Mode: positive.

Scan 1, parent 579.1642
VS, > 50 %: [579.1635 [C30H31N2O6S2+ (precursor)]]
S, 15–50 %: [136.0764 [C8H10NO+],171.0118 [C7H7O3S+],120.0444 [C7H6NO+],272.0386 [C14H10NO3S+]]
M, 4–15 %: [393.1279 [C22H21N2O3S+],306.0804 [C15H16NO4S+],284.1436 [C21H18N+],327.1873 [C23H23N2+],288.0699 [C15H14NO3S+],86.0965 [C5H12N+],328.1951 [C23H24N2+•],208.0765 [C14H10NO+]]
W, ≤ 4 %: [180.0571,313.1722 [C22H21N2+],108.0451 [C6H6NO+]]
Identity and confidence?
The ion is C30H31N2O6S2+. Class: Benzene and substituted derivatives. Estimated probability 0.93. Retention 5.0 min.
Chance of each structure for C30H31N2O6S2 [M]+: CCNc1ccc(C(=C2C=CC(=[N+](CC)Cc3cccc(S(=O)(=O)O)c3)C=C2)c2ccccc2S(=O)(=O)O)cc1: 30%; something else: 70%

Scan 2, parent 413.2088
VS, > 50 %: [272.1287 [C16H18NO3+],124.0762 [C7H10NO+]]
S, 15–50 %: [164.0710 [C9H10NO2+],182.0819 [C9H12NO3+],107.0495 [C7H7O+],136.0763 [C8H10NO+],290.1393 [C16H20NO4+],138.0917 [C8H12NO+],288.1234 [C16H18NO4+]]
M, 4–15 %: [126.0915 [C7H12NO+],395.1979 [C23H27N2O4+],96.0809 [C6H10N+],79.0545 [C6H7+],166.0868 [C9H12NO2+],67.0545 [C5H7+],55.0546 [C4H7+],81.0700 [C6H9+],279.2328,95.0858 [C7H11+],125.0966 [C8H13O+],189.1128 [C9H17O4+],120.0813 [C8H10N+],97.1011 [C7H13+],254.1178 [C16H16NO2+],244.1324,277.2169,83.0857 [C6H11+],93.0700 [C7H9+]]
Identity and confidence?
Tentative composition C23H29N2O5+. Estimated probability 0.69. Retention 5.0 min.

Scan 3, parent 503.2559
VS, > 50 %: [272.1287 [C16H18NO3+]]
S, 15–50 %: [138.0918 [C8H12NO+],107.0495 [C7H7O+],366.1707 [C22H24NO4+]]
M, 4–15 %: [503.2557 [C30H35N2O5+ (precursor)],154.0867 [C8H12NO2+],254.1180 [C16H16NO2+],260.1288 [C15H18NO3+],212.1076 [C14H14NO+]]
W, ≤ 4 %: [200.1077,94.0655,120.0811,257.1049,397.2125,166.0869,136.0762,79.0544,213.1155,179.0934,226.1233,242.1179,198.0921,196.1127,134.0966,123.0683]
Which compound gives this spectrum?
Tentative composition C30H35N2O5+. Estimated probability 0.64. Retention 4.9 min.

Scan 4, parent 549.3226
VS, > 50 %: [478.2631 [C26H40NO5S+]]
S, 15–50 %: [126.0223 [C2H8NO3S+],496.2758 [C26H42NO6S+],424.1519]
M, 4–15 %: [197.1329 [C15H17+],307.2427,159.1173 [C12H15+],119.0859 [C9H11+],105.0701 [C8H9+],171.1174 [C13H15+],107.0859 [C8H11+],81.0700 [C6H9+],145.1014 [C11H13+],335.2375,157.1019 [C12H13+],213.1639 [C16H21+],199.1487 [C15H19+],514.2850 [C26H44NO7S+],253.1953 [C19H25+],95.0858 [C7H11+],93.0701 [C7H9+],133.1013 [C10H13+],143.0860 [C11H11+],131.0859 [C10H11+],79.0543 [C6H7+],460.2516 [C26H38NO4S+],185.1332 [C14H17+],107.0494 [C7H7O+]]
Which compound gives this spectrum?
[M+NH4]+ of C26H45NO8S; a weak lead is CC(CC(O)C(=O)NCCS(=O)(=O)O)C1CCC2C3C(O)CC4CC(O)CCC4(C)C3CC(O)C12C or something close to it. Class: Steroids and steroid derivatives. Estimated probability 0.51. Retention 5.1 min.
Chance of each structure for C26H45NO8S [M+NH4]+: CC(CC(O)C(=O)NCCS(=O)(=O)O)C1CCC2C3C(O)CC4CC(O)CCC4(C)C3CC(O)C12C: 25%; CC(CC(O)C(=O)NCCS(=O)(=O)O)C1CC(O)C2C3C(O)CC4CC(O)CCC4(C)C3CCC12C: 7%; something else: 68%

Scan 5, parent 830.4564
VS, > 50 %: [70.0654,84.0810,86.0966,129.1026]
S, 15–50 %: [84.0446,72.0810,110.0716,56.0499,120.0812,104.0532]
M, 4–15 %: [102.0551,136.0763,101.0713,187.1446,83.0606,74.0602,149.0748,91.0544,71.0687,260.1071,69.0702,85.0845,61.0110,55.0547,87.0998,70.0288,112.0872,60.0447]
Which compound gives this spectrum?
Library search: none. No confident formula. Fragments with one fitting formula: 136.0763 C8H10NO+, 129.1026 C6H13N2O+, 120.0812 C8H10N+, 110.0716 C5H8N3+, 102.0551 C4H8NO2+, 101.0713 C4H9N2O+, 91.0544 C7H7+, 86.0966 C5H12N+, 84.0810 C5H10N+, 84.0446 C4H6NO+, 83.0606 C4H7N2+, 74.0602 C3H8NO+, 72.0810 C4H10N+, 70.0654 C4H8N+, 69.0702 C5H9+, 56.0499 C3H6N+. Often a marker: 120.0812 (phenylalanine immonium), 110.0716 (histidine immonium), 86.0966 (leucine or isoleucine immonium); isomers are possible. Retention 4.9 min.

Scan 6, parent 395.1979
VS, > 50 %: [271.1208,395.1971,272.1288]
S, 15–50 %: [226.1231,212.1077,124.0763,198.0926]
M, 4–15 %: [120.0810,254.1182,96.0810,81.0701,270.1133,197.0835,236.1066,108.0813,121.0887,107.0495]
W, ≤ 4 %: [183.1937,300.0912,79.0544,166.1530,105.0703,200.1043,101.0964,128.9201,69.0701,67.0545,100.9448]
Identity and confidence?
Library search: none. Candidate ion formulas, none certain: C23H27N2O4+ (score 0.73, explains 92%). Top candidate: [M+H]+ of C23H26N2O4. Under C23H27N2O4+: fragments: 272.1288 C16H18NO3+, 270.1133 C16H16NO3+, 254.1182 C16H16NO2+, 236.1066 C16H14NO+, 226.1231 C15H16NO+, 212.1077 C14H14NO+, 198.0926 C13H12NO+, 124.0763 C7H10NO+, 120.0810 C8H10N+, 108.0813 C7H10N+, 107.0495 C7H7O+, 96.0810 C6H10N+, 81.0701 C6H9+. Retention 4.9 min.

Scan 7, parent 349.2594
VS, > 50 %: [148.0762,277.2166 [C18H29O2+],295.2286 [C18H31O3+],81.0701 [C6H9+],95.0858 [C7H11+],93.0702 [C7H9+]]
S, 15–50 %: [67.0545 [C5H7+],273.1604,79.0545 [C6H7+],55.0548 [C4H7+],69.0701 [C5H9+],107.0859 [C8H11+],121.1019 [C9H13+],105.0704 [C8H9+],119.0859 [C9H11+],91.0544 [C7H7+],113.0966 [C7H13O+],259.2064 [C18H27O+],133.1018 [C10H13+],289.1548,147.1173 [C11H15+],99.0809 [C6H11O+],139.1123 [C9H15O+],97.0650 [C6H9O+],224.0914,109.1014 [C8H13+]]
M, 4–15 %: [149.1332 [C11H17+],195.1381]
Annotation?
C18H37O6+; most likely C18H36O6 as [M+H]+. No structure assigned. Class: Fatty Acyls. Estimated probability 0.95. Retention 5.0 min.
Chance of each structure for C18H36O6 [M+H]+: 9,10,12,13-Tetrahydroxyoctadecanoic acid, CCCCCC(O)C(O)CC(O)C(O)CCCCCCCC(=O)O: 19%; O=C(O)CCCCCCCC(O)CCC(O)C(O)CCCCCO (in silico): 5%; something else: 76%

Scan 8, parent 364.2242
VS, > 50 %: [148.0761 [C9H10NO+],166.0867 [C9H12NO2+],59.0495 [C3H7O+],319.1660 [C17H23N2O4+]]
S, 15–50 %: [89.0600,194.0817 [C10H12NO3+],301.1552 [C17H21N2O3+],103.0756 [C5H11O2+],133.0863,273.1599 [C16H21N2O2+]]
M, 4–15 %: [177.1128,73.0287 [C3H5O2+],147.1026 [C7H15O3+],106.0654 [C7H8N+],134.0606 [C8H8NO+],291.1704 [C16H23N2O3+],155.1000,176.0712 [C10H10NO2+],81.0702 [C6H9+],80.0545,132.0813 [C9H10N+],79.0545 [C6H7+],102.0681,93.0700 [C7H9+],149.0840,87.0443 [C4H7O2+],91.0546 [C7H7+]]
W, ≤ 4 %: [95.0855]
What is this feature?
Tentative composition C19H30N3O4+. This spectrum alone may not be enough to confirm it. Estimated probability 0.62. Retention 4.8 min.

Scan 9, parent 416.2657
VS, > 50 %: [363.2172 [C21H31O5+],299.2013 [C20H27O2+]]
S, 15–50 %: [281.1904 [C20H25O+],345.2066 [C21H29O4+],327.1953 [C21H27O3+],269.1541 [C18H21O2+],287.1638 [C18H23O3+],145.1016 [C11H13+]]
M, 4–15 %: [253.1959 [C19H25+],95.0858 [C7H11+],309.1862,223.1485 [C17H19+],107.0858 [C8H11+],105.0702 [C8H9+],157.1018 [C12H13+],263.1797,209.1328 [C16H17+],139.0758 [C8H11O2+],197.1334 [C15H17+],241.1592,119.0862 [C9H11+],305.1749 [C18H25O4+],169.1012 [C13H13+],131.0862 [C10H11+],183.1172 [C14H15+],181.1014 [C14H13+],171.1174 [C13H15+],81.0701 [C6H9+]]
Which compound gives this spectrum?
C21H38NO7+; most likely C21H34O7 as [M+NH4]+. No structure assigned. Estimated probability 0.84. Retention 4.8 min.

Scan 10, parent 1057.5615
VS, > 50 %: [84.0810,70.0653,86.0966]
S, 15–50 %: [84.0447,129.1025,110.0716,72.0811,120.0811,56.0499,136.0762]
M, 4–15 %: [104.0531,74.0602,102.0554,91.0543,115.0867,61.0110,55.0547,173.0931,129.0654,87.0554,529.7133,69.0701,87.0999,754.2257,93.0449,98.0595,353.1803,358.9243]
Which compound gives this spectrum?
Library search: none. No confident formula. Fragments with one fitting formula: 136.0762 C8H10NO+, 129.0654 C5H9N2O2+, 120.0811 C8H10N+, 115.0867 C5H11N2O+, 110.0716 C5H8N3+, 102.0554 C4H8NO2+, 93.0449 C5H5N2+, 91.0543 C7H7+, 87.0554 C3H7N2O+, 86.0966 C5H12N+, 84.0810 C5H10N+, 84.0447 C4H6NO+, 74.0602 C3H8NO+, 72.0811 C4H10N+, 70.0653 C4H8N+, 69.0701 C5H9+, 56.0499 C3H6N+, 55.0547 C4H7+. Often a marker: 136.0762 (tyrosine immonium), 120.0811 (phenylalanine immonium), 110.0716 (histidine immonium); isomers are possible. Retention 5.1 min.

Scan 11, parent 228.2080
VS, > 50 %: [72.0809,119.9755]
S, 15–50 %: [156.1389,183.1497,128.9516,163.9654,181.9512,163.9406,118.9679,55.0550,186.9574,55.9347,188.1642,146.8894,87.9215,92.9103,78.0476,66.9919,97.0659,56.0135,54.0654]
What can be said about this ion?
The ion is C12H26N3O+. This scan alone may not settle the call. Retention 5.0 min.

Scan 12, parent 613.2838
VS, > 50 %: [462.2681,126.0223 [C2H8NO3S+],480.2785]
S, 15–50 %: [498.2895,337.2530,209.1332,319.2428,516.3007 [C26H46NO7S+]]
M, 4–15 %: [227.1434 [C16H19O+],208.0641 [C7H14NO4S+],157.1016 [C12H13+],199.1486 [C15H19+],213.1644 [C16H21+],107.0857 [C8H11+],159.1169 [C12H15+],171.1171 [C13H15+],145.1015 [C11H13+],105.0703 [C8H9+],119.0861 [C9H11+],185.1331 [C14H17+],133.1018 [C10H13+],95.0858 [C7H11+],227.1793 [C17H23+],211.1486 [C16H19+],81.0701 [C6H9+],131.0861 [C10H11+],183.1166 [C14H15+],143.0864 [C11H11+]]
What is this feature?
[M+NH4]+ of C26H45NO10S2; a weak lead is 3-Sulfocholyltaurine, CC(CCC(=O)NCCS(=O)(=O)O)C1CCC2C3C(O)CC4CC(OS(=O)(=O)O)CCC4(C)C3CC(O)C12C or something close to it. Class: Steroids and steroid derivatives. Estimated probability 0.52. Retention 4.9 min.
Chance of each structure for C26H45NO10S2 [M+NH4]+: 3-Sulfocholyltaurine, CC(CCC(=O)NCCS(=O)(=O)O)C1CCC2C3C(O)CC4CC(OS(=O)(=O)O)CCC4(C)C3CC(O)C12C: 26%; CC(CCC(=O)NCCS(=O)(=O)O)C1CCC2C3C(OS(=O)(=O)O)CC4CC(O)CCC4(C)C3CC(O)C12C: 16%; something else: 58%

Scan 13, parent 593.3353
VS, > 50 %: [344.1734 [C19H24N2O4+•],593.3343 [C33H45N4O6+ (precursor)],343.1659 [C19H23N2O4+]]
S, 15–50 %: [285.1605 [C17H21N2O2+],211.1235 [C14H15N2+]]
M, 4–15 %: [468.2496 [C26H34N3O5+],136.0762 [C8H10NO+],164.0711 [C9H10NO2+],225.1392 [C15H17N2+],212.1313,271.1445 [C16H19N2O2+],469.2574,270.1366,283.1444 [C17H19N2O2+],180.1025 [C10H14NO2+],269.1295 [C16H17N2O2+],345.1725]
W, ≤ 4 %: [83.0858,121.0890,55.0547,120.0813,226.1464,325.1529,108.0809,284.1523,126.0914,224.1318,179.0947]
Identity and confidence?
C33H45N4O6+; most likely C33H44N4O6 as [M+H]+. No structure assigned. Class: Tetrapyrroles and derivatives. Estimated probability 0.74. Retention 5.1 min.
Chance of each structure for C33H44N4O6 [M+H]+: CCC1=C(C)C(CC2=NC(=Cc3[nH]c(CC4NC(=O)C(C)C4CC)c(C)c3CCC(=O)O)C(CCC(=O)O)=C2C)NC1=O (in silico): 17%; something else: 83%

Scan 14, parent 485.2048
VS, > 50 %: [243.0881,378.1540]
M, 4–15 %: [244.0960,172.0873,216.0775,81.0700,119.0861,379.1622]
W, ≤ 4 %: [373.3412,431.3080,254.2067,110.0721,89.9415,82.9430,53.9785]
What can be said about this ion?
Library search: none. Candidate ion formulas, none certain: C24H29N4O7+ (score 0.13, explains 77%). Fragments with one fitting formula: 172.0873 C10H10N3+, 119.0861 C9H11+, 81.0700 C6H9+. Retention 4.9 min.

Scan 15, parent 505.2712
VS, > 50 %: [168.1024 [C9H14NO2+],107.0495 [C7H7O+],399.2284 [C23H31N2O4+],108.0811 [C7H10N+]]
S, 15–50 %: [505.2706 [C30H37N2O5+ (precursor)],274.1443 [C16H20NO3+],214.1232 [C14H16NO+],150.0918 [C9H12NO+],293.1865 [C16H25N2O3+],275.1759 [C16H23N2O2+]]
M, 4–15 %: [272.1285 [C16H18NO3+],273.1321,233.1654 [C14H21N2O+],83.0857 [C6H11+],126.0918 [C7H12NO+],180.1025 [C10H14NO2+],55.0547 [C4H7+],166.0869 [C9H12NO2+],138.0918 [C8H12NO+],79.0544 [C6H7+],167.0946,367.1745,339.2063 [C21H27N2O2+]]
W, ≤ 4 %: [256.1345,381.2194,94.0652,122.0973,200.1074]
Annotation?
Tentative composition C30H37N2O5+. Estimated probability 0.77. Retention 4.8 min.

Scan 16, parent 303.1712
VS, > 50 %: [180.1025 [C10H14NO2+]]
S, 15–50 %: [124.0762 [C7H10NO+],257.1291 [C15H17N2O2+]]
M, 4–15 %: [285.1241,138.0917 [C8H12NO+],120.0812 [C8H10N+],303.1709 [C17H23N2O3+ (precursor)],229.1335 [C14H17N2O+],121.0893,243.1125 [C14H15N2O2+]]
W, ≤ 4 %: [96.0811,110.0969,79.0545,162.0915,136.1124,81.0702,134.0969,67.0546,173.0706,81.0576,201.1392,137.0600,227.0812,257.1019,212.1079,106.0657,133.1012,97.0651]
Identity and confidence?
Tentative composition C17H23N2O3+. Possibly formed in the source. Estimated probability 0.75. Retention 4.8 min.

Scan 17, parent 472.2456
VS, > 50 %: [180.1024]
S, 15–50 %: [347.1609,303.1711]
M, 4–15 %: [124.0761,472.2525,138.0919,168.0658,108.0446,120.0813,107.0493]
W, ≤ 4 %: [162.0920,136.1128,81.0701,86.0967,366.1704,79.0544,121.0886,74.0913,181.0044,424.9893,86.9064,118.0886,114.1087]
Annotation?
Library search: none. Candidate ion formulas, none certain: C25H34N3O6+ (score 0.23, explains 91%). Fragments with one fitting formula: 138.0919 C8H12NO+, 124.0761 C7H10NO+. Retention 4.9 min.

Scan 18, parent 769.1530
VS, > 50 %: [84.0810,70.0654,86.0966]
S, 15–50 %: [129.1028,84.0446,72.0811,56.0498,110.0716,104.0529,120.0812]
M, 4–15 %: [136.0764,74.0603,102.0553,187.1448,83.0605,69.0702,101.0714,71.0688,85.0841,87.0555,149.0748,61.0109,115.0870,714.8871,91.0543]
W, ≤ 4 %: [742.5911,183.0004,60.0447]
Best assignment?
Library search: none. No confident formula. Fragments with one fitting formula: 136.0764 C8H10NO+, 129.1028 C6H13N2O+, 120.0812 C8H10N+, 115.0870 C5H11N2O+, 102.0553 C4H8NO2+, 101.0714 C4H9N2O+, 87.0555 C3H7N2O+, 86.0966 C5H12N+, 84.0810 C5H10N+, 84.0446 C4H6NO+, 83.0605 C4H7N2+, 74.0603 C3H8NO+, 72.0811 C4H10N+, 70.0654 C4H8N+, 69.0702 C5H9+, 56.0498 C3H6N+. Often a marker: 120.0812 (phenylalanine immonium), 86.0966 (leucine or isoleucine immonium), 84.0810 (lysine or pipecolate immonium); isomers are possible. Retention 4.9 min.

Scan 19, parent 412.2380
VS, > 50 %: [279.2323,81.0701 [C6H9+],95.0858 [C7H11+],67.0546 [C5H7+],277.2160]
S, 15–50 %: [295.2279,99.0808 [C6H11O+],109.1016 [C8H13+],71.0859 [C5H11+],189.1126 [C9H17O4+],93.0703 [C7H9+],179.1439 [C12H19O+]]
M, 4–15 %: [107.0857 [C8H11+],125.0963 [C8H13O+],79.0543 [C6H7+],123.1172 [C9H15+],55.0546 [C4H7+],359.1902 [C18H31O5S+],151.1121 [C10H15O+],173.1329 [C13H17+],161.1328 [C12H17+],97.1016 [C7H13+],137.1328 [C10H17+],105.0701 [C8H9+],91.0545 [C7H7+],83.0856 [C6H11+],69.0701 [C5H9+],149.1322 [C11H17+]]
What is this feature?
C18H38NO7S+; most likely C18H34O7S as [M+NH4]+. No structure assigned. Estimated probability 0.85. Retention 5.1 min.

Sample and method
Organism or sample type: Mus musculus
Mass spectrometer: Q Exactive
Study: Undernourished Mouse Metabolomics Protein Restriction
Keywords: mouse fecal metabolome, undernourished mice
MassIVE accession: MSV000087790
